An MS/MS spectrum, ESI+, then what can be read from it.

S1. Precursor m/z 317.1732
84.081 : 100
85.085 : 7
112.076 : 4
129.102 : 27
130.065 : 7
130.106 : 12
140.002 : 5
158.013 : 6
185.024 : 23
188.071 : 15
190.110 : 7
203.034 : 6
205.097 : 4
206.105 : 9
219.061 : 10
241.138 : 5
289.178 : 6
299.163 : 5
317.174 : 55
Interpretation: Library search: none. No formula scored well. Low-mass fragments fit 130.065 C9H8N+, 129.102 C6H13N2O+, 84.081 C5H10N+. RT 8.6 min.

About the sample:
Organism or sample type: Vipera
MS platform: Q Exactive HF
Preparation in this study: Venom samples analysed native or reduced with TCEP; top-down LC-MS/MS on Q Exactive HF.
Sample metadata: treatment: native (not reduced); material: venom
Title: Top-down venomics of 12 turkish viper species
Keywords: Venom, Top-down proteomics, Top-down venomics
